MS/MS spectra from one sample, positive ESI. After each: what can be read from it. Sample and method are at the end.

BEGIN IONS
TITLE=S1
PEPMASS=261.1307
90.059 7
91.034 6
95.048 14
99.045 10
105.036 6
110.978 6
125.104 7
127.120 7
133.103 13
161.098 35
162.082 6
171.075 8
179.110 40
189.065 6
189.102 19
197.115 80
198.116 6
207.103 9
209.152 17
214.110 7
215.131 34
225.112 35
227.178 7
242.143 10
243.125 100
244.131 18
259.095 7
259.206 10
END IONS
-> Tentative composition C12H21O6+. Another ion of the same compound would help confirm this. It comes off at 3.0 min.

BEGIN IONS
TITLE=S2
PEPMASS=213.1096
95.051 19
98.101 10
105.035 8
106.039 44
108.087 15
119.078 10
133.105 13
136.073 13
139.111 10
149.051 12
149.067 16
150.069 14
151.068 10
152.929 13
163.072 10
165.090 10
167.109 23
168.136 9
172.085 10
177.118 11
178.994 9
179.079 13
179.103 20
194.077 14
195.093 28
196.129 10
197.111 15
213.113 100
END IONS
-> Neutral losses: C2H2O3 to 139.111. Formula: undetermined. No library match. It comes off at 3.0 min.

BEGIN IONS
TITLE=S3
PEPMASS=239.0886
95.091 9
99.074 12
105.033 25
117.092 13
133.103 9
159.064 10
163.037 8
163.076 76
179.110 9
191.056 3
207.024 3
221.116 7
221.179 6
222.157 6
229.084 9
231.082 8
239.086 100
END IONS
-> Formula candidates: C12H15O5+ 0.18. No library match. It comes off at 2.9 min.

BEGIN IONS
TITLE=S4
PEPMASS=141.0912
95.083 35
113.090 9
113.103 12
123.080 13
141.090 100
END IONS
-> Likely formula C8H12O2 ([M+H]+, ion C8H13O2+). It comes off at 3.0 min.

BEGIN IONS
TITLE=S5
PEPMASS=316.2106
100.079 4
105.034 7 C7H5O+
149.061 100 C9H9O2+
150.065 11
151.065 4
169.083 6
199.104 3
252.188 4
256.193 5 C14H26NO3+ loss of C2H4O2
270.156 4
270.198 6
270.212 6
281.147 3
283.158 4
297.186 3
298.195 3
314.196 4
314.230 6
316.212 41 C16H30NO5+ (precursor)
END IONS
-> Tentative composition C16H30NO5+. A better scan would help confirm this. Confidence 0.79. It comes off at 3.0 min.

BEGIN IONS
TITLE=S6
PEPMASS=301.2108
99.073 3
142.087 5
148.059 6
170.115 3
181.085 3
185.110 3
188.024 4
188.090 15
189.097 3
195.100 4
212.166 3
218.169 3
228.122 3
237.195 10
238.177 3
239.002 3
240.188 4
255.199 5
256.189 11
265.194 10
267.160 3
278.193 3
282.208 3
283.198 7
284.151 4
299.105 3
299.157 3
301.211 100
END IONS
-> Neutral losses: CH3NO to 256.189, CH2O2 + H2O to 237.195. Formula: undetermined. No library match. It comes off at 2.9 min.

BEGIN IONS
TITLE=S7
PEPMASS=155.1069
80.067 7
81.102 11
95.051 4 C6H7O+ loss of C3H8O
95.085 16 C7H11+ loss of C2H4O2
96.079 7
98.956 4
109.064 12 C7H9O+ loss of C2H6O
109.079 16
109.103 100 C8H13+ loss of CH2O2
110.068 10
110.089 14
110.109 7
113.947 4
119.079 9
127.115 5
131.972 7
137.096 4 C9H13O+ loss of H2O
155.105 12
END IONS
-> Likely formula C9H14O2 ([M+H]+, ion C9H15O2+). Confidence 0.83. It comes off at 2.9 min.

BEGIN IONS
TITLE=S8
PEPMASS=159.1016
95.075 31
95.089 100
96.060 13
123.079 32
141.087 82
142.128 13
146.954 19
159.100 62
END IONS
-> The ion is C8H15O3+. A better scan would help confirm this. It comes off at 2.8 min.

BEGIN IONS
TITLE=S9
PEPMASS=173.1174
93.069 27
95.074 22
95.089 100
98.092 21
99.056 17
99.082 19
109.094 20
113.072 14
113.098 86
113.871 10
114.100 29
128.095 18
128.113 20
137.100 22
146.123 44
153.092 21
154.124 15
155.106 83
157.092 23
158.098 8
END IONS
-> Neutral losses: CH3NO to 128.095, C2H4O2 to 113.098. Low-mass fragments fit 113.072 C5H9N2O+. Formula: undetermined. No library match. It comes off at 2.9 min.

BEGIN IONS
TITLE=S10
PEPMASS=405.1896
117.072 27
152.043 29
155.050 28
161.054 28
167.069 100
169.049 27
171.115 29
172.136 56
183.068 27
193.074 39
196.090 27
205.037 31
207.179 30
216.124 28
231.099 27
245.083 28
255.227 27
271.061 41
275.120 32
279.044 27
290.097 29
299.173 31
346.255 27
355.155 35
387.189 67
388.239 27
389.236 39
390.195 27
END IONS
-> Tentative composition C22H29O7+. A better scan would help confirm this. Much of the strong signal is not assigned to this ion. It comes off at 3.0 min.

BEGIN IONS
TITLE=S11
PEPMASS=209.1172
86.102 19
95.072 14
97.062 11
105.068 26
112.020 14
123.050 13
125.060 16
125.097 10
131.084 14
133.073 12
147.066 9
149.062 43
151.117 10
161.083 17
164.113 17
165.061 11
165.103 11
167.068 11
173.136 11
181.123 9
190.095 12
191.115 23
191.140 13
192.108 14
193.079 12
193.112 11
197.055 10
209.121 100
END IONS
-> Neutral losses: CO to 181.123. Formula: undetermined. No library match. It comes off at 2.8 min.

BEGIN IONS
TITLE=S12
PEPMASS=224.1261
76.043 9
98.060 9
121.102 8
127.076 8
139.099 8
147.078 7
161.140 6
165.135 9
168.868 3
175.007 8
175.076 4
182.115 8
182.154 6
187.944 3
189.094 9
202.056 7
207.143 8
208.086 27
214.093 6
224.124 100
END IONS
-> The ion is C10H19NNaO3+. Another ion of the same compound would help confirm this. It comes off at 2.8 min.

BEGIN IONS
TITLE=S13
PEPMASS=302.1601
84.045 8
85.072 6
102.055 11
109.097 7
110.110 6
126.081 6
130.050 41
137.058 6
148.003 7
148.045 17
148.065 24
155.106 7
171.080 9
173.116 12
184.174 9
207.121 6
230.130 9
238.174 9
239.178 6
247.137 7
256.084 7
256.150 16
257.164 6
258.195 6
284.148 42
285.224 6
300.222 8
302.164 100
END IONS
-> Low-mass fragments fit 102.055 C4H8NO2+, 84.045 C4H6NO+. Formula: undetermined. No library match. It comes off at 2.8 min.

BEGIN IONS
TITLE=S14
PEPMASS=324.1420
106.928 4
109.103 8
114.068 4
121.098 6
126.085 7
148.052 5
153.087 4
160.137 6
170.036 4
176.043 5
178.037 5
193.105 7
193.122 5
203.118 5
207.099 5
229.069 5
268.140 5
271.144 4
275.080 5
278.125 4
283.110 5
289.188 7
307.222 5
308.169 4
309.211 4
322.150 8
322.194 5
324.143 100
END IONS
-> Tentative composition C14H23NNaO6+. Another ion of the same compound would help confirm this. It comes off at 2.8 min.

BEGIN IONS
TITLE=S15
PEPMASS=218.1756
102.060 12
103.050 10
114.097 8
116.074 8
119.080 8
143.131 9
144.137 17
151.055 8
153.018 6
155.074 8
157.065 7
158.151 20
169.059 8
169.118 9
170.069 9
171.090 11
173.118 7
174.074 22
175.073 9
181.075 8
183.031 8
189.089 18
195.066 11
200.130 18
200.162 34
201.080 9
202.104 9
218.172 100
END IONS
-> Neutral losses: C2H7N to 173.118. Formula: undetermined. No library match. It comes off at 2.8 min.

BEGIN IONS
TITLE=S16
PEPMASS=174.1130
88.108 1
93.071 2 C7H9+ loss of CH7NO3
97.105 2
111.081 2 C7H11O+ loss of CH5NO2
114.064 2
114.092 3 C6H12NO+ loss of C2H4O2
114.129 2
115.091 1
119.089 1
124.017 1
128.075 1
129.054 1 C6H9O3+ loss of C2H7N
134.018 1
150.010 2
155.110 1
156.049 2
156.104 10 C8H14NO2+ loss of H2O
156.145 1
156.996 1
157.062 1
157.085 2 C8H13O3+ loss of NH3
158.052 1
171.146 2
174.112 100 C8H16NO3+ (precursor)
END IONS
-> Tentative composition C8H16NO3+. Confidence 0.68. It comes off at 2.7 min.

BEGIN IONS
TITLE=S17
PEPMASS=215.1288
85.065 6 C5H9O+
91.052 6
92.056 5
95.049 6 C6H7O+
95.086 5 C7H11+
96.058 5
97.061 5
109.099 15
113.096 4 C7H13O+
123.119 6
124.118 4
133.099 45
143.087 10 C11H11+ loss of H8O4
151.110 19 C10H15O+ loss of CH2O2 + H2O
152.110 5
153.070 5
156.085 4
156.175 13
158.147 5
161.097 23 C11H13O+ loss of 3 H2O
169.124 19
179.064 4
179.107 48 C11H15O2+ loss of 2 H2O
197.117 55 C11H17O3+ loss of H2O
198.033 4
198.114 7
198.150 17
215.126 100 C11H19O4+ (precursor)
END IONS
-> Tentative composition C11H19O4+. A better scan would help confirm this. Confidence 0.86. It comes off at 3.0 min.

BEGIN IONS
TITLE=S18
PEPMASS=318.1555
84.044 10 C4H6NO+
97.099 10
102.056 12 C4H8NO2+
106.038 9
125.098 16
130.048 30
143.108 18 C8H15O2+
144.109 8
148.063 26
149.062 7
161.117 10 C8H17O3+
171.106 13
189.109 29
190.116 7
213.168 8
236.117 8
254.138 13 C13H20NO4+ loss of CH2O2 + H2O
272.111 9 C12H18NO6+ loss of C2H6O
272.151 24 C13H22NO5+ loss of CH2O2
273.150 7
282.123 10
300.096 7
300.144 100 C14H22NO6+ loss of H2O
300.188 9
301.122 7
301.151 15
316.214 9
318.156 66 C14H24NO7+ (precursor)
END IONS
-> Tentative composition C14H24NO7+. A better scan would help confirm this. Confidence 0.77. It comes off at 2.7 min.

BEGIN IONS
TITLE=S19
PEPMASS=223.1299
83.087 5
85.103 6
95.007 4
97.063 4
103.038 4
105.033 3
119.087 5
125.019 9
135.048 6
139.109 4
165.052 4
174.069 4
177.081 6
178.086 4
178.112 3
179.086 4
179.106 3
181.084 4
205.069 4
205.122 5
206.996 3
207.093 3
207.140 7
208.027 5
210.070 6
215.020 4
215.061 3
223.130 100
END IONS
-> Tentative composition C11H20NaO3+. It comes off at 3.0 min.

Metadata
Sample origin: Homo sapiens
Instrument: maXis
Preparation in this study: Swabs extracted with 80% methanol containing sulfamethazine, sonicated, incubated, lyophilised; reverse-phase C18 LC-MS/MS on a maXis II QTOF, positive electrospray.
Sample metadata: method: reverse phase C18, positive ESI, maXis II; clinical group: deceased; material: skin swab; extract: 80% methanol; treatment: decomposition of donor body outdoors
Data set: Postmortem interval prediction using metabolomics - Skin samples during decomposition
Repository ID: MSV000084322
